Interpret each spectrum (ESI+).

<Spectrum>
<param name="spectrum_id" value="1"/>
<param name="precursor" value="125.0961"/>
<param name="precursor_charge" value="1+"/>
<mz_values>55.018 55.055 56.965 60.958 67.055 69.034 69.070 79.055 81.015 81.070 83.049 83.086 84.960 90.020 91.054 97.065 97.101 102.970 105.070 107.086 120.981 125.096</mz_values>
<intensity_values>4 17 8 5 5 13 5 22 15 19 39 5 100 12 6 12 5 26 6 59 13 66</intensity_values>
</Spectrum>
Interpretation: Neutral losses: H2O to 107.086, C3H6 to 83.049, C2H6O to 79.055, C4H8 to 69.034. Peaks explained: 107.086 C8H11+, 83.049 C5H7O+, 81.070 C6H9+, 79.055 C6H7+, 69.034 C4H5O+, 55.055 C4H7+. Likely formula C8H12O ([M+H]+, ion C8H13O+). Confidence 0.75. Elutes at 2.0 min.

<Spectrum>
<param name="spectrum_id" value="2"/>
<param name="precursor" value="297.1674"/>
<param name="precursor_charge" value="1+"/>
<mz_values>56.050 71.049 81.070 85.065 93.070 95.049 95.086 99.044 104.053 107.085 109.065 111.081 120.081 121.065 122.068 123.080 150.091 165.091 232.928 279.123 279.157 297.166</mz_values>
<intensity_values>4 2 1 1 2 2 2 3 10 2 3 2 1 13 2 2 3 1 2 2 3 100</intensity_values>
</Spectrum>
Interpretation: Likely inorganic or metal-containing ion. This scan alone may not settle the call. Confidence 0.78. Elutes at 2.1 min.

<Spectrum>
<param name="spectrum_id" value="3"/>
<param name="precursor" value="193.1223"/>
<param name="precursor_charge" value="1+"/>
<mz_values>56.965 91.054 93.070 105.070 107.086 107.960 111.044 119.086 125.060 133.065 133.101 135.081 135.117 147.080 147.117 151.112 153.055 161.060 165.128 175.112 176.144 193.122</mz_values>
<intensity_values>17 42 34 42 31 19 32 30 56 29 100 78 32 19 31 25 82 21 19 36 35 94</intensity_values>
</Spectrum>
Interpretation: Neutral losses: H2O to 175.112, C2H2O to 151.112, CH2O2 to 147.117, C5H8 to 125.060. Fragments with one fitting formula: 135.081 C9H11O+, 125.060 C7H9O2+, 105.070 C8H9+, 93.070 C7H9+, 91.054 C7H7+. No formula scored well. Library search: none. Elutes at 2.1 min.

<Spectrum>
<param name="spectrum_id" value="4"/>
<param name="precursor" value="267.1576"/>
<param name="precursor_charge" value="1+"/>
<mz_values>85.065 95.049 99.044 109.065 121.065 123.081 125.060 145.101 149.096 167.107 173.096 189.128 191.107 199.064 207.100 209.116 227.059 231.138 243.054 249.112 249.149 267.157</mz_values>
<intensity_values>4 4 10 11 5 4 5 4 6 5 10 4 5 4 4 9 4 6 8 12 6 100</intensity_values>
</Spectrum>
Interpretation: Fragments with one fitting formula: 149.096 C10H13O+, 125.060 C7H9O2+, 121.065 C8H9O+, 109.065 C7H9O+, 99.044 C5H7O2+. No formula scored well. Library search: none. Elutes at 2.1 min.

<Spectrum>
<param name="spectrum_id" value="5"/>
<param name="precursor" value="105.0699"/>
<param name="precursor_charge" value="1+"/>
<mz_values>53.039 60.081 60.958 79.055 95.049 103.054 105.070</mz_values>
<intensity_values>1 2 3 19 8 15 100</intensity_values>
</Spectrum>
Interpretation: Ion formula C8H9+; adduct and structure open. Elutes at 2.1 min.

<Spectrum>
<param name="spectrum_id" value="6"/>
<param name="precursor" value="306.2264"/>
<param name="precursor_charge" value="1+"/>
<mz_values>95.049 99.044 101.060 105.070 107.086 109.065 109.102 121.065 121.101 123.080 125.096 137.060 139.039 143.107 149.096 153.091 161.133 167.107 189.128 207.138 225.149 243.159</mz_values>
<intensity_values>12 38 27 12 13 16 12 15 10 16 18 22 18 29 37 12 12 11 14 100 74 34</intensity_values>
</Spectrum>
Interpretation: Likely formula C15H28O5 ([M+NH4]+, ion C15H32NO5+). This scan alone may not settle the call. Confidence 0.77. Elutes at 2.1 min.

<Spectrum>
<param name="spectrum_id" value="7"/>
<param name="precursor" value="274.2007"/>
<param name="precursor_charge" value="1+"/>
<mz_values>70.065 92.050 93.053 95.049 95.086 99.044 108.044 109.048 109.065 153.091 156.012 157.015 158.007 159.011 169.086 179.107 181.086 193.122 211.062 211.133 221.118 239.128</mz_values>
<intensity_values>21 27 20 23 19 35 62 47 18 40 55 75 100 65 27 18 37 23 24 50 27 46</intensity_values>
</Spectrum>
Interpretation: Ion formula probably C14H28NO4+. This scan alone may not settle the call. Some main peaks are unassigned, so the spectrum may be mixed. Elutes at 2.1 min.

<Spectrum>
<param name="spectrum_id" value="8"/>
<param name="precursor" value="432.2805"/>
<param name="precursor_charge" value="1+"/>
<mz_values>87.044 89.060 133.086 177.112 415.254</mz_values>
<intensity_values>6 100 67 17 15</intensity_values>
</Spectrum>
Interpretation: Neutral losses: NH3 to 415.254. Fragment formulas: 415.254 C18H39O10+, 177.112 C8H17O4+, 89.060 C4H9O2+, 87.044 C4H7O2+. [M+NH4]+ of C18H38O10, probably Nonaethylene glycol, OCCOCCOCCOCCOCCOCCOCCOCCOCCO. Class: Organooxygen compounds. Confidence 0.88. Elutes at 2.1 min.
Candidates for C18H38O10 [M+NH4]+, with the chance of each: Nonaethylene glycol, OCCOCCOCCOCCOCCOCCOCCOCCOCCO 0.88; other 0.12

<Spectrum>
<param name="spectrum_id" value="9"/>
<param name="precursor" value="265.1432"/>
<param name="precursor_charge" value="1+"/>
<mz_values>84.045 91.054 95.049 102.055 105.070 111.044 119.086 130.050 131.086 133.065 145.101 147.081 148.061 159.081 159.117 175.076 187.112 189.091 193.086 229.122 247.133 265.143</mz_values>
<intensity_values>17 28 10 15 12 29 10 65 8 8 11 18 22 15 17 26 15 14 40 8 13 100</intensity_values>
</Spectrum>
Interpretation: Neutral losses: H2O to 247.133, 2 H2O to 229.122, C6H10O4 to 119.086. Likely formula C15H20O4 ([M+H]+, ion C15H21O4+). Confidence 0.85. Elutes at 2.1 min.

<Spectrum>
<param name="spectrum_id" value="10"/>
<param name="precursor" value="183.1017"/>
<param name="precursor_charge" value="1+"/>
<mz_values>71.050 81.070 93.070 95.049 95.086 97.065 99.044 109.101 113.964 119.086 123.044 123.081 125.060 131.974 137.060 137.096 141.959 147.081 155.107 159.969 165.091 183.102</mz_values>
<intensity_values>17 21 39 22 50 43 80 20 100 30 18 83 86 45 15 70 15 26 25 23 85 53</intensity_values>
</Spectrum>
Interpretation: Neutral losses: H2O to 165.091, 2 H2O to 147.081, CH2O2 to 137.096, CH2O2 + H2O to 119.086. Likely formula C10H14O3 ([M+H]+, ion C10H15O3+). Confidence 0.83. Elutes at 2.0 min.

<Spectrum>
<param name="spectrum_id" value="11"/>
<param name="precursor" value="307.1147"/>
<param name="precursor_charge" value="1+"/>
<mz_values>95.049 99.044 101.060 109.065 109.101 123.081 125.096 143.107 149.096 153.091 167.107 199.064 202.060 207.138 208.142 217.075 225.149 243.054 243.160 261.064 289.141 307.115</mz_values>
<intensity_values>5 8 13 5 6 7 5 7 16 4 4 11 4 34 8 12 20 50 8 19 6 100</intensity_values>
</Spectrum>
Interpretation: Ion formula probably C14H20NaO6+. Another ion of the same compound would help confirm this. Elutes at 2.1 min.

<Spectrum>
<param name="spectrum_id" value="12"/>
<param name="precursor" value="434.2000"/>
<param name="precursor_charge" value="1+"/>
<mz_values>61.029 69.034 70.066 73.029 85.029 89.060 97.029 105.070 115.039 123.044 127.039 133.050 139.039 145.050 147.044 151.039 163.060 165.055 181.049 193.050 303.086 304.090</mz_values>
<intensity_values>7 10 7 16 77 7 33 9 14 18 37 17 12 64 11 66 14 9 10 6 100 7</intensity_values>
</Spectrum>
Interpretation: [M+NH4]+ of C19H28O10; a weak lead is OCC1OC(OC2C(O)COC(OCCc3ccccc3)C2O)C(O)C(O)C1O or something close to it. Class: Organooxygen compounds. Confidence 0.51. Elutes at 2.1 min.

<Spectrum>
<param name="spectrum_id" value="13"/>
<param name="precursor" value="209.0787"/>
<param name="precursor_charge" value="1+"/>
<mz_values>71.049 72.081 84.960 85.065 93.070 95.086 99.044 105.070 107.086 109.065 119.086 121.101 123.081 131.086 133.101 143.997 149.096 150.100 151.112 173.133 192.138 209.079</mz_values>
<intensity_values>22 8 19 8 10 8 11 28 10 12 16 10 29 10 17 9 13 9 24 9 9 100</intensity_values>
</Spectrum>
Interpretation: Ion formula probably C9H14NaO4+. Confidence 0.56. Elutes at 2.0 min.

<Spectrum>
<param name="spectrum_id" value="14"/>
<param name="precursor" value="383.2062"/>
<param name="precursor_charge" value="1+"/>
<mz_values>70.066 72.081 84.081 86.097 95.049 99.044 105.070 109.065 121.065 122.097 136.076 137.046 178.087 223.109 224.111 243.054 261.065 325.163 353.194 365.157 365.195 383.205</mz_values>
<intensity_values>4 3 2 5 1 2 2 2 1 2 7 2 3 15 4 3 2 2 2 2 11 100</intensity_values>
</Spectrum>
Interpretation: Neutral losses: H2O to 365.195. Fragments with one fitting formula: 136.076 C8H10NO+, 122.097 C8H12N+, 86.097 C5H12N+, 72.081 C4H10N+, 70.066 C4H8N+. Candidate ion formulas, none certain: C14H32N4O6P+, score 0.11. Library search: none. Elutes at 2.1 min.

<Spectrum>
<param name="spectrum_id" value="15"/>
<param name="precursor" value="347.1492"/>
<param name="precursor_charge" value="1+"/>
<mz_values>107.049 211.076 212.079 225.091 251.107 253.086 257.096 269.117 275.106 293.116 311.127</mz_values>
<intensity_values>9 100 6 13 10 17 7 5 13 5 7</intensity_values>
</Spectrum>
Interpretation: Main product ions: 253.086 C16H13O3+, 211.076 C14H11O2+. [M+H]+ of C19H22O6; a weak lead is Oc1ccc2cc1-c1cc(ccc1O)CC(O)C(O)CC(O)C(O)C2 or something close to it. Confidence 0.50. Elutes at 2.1 min.
Candidates for C19H22O6 [M+H]+, with the chance of each: Oc1ccc2cc1-c1cc(ccc1O)CC(O)C(O)CC(O)C(O)C2 0.35; Oc1ccc2cc1-c1cc(ccc1O)CC(O)C(O)C(O)CC(O)C2 0.11; other 0.54

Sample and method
Species: Homo sapiens
MS platform: Q Exactive
Material: vagina
Method: C18 positive ESI, Q Exactive
Clinical group: healthy
Extract: ethanol-water (9:1)
Project: Amerindians UrbanizationGradient
Accession: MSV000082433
